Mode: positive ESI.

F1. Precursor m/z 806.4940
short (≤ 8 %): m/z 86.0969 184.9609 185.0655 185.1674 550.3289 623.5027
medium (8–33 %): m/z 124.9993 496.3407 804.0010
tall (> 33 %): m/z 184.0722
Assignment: Ion formula probably C42H74NNaO10P+. This ion alone may not settle the call. (p = 0.87). tR 6.1 min.
Peaks:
  185.0655 = C5H13O7+
  184.9609 = C4H3NaO5P+
  86.0969 = C5H12N+

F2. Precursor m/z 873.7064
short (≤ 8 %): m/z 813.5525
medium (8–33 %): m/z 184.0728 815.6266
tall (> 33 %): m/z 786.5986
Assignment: Likely formula C49H94NO8P ([M+NH4]+, ion C49H98N2O8P+). (p = 0.86). tR 7.0 min.
Peaks:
  815.6266 = C45H88N2O8P+ (loss of C4H10)
  786.5986 = C44H85NO8P+ (loss of C5H13N)
  184.0728 = C5H15NO4P+

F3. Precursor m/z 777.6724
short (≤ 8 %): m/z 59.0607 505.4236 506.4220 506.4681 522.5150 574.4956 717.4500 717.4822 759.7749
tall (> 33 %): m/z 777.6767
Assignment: Low-mass fragments fit 59.0607 C2H7N2+. tR 9.4 min.

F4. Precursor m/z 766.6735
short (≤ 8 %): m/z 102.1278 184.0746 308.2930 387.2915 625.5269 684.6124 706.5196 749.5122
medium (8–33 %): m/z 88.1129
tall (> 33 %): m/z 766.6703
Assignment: Low-mass fragments fit 102.1278 C6H16N+, 88.1129 C5H14N+. tR 8.7 min.

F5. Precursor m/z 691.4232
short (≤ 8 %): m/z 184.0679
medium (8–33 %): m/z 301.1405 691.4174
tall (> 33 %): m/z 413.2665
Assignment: Ion formula probably C40H60NaO8+. A better scan would help confirm this. (p = 0.69). tR 7.8 min.
Peaks:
  691.4174 = C40H60NaO8+ precursor
  301.1405 = C16H22NaO4+

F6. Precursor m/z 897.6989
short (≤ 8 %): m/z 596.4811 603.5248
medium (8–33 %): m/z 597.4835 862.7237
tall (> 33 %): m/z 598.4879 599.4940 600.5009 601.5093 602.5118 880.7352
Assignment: The ion is C57H94NaO6+. This ion alone may not settle the call. tR 9.8 min.

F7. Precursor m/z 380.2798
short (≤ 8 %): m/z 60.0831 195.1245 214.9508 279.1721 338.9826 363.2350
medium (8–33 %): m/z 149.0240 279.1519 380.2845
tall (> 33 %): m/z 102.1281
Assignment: Formula candidates: C22H38NO4+ 0.64. If C22H38NO4+: fragment formulas: 149.0240 C8H5O3+, 102.1281 C6H16N+. tR 7.8 min.

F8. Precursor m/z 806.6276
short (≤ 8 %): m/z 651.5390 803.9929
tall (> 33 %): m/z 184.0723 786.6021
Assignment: Likely the lipid PS O-38:0 (C44H88NO9P, [M+H]+). (p = 0.74). tR 6.8 min.
Peaks:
  184.0723 = C5H15NO4P+

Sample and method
Method: reversed-phase LC-MS QTOF positive mode
Run type: pooled QC
Project: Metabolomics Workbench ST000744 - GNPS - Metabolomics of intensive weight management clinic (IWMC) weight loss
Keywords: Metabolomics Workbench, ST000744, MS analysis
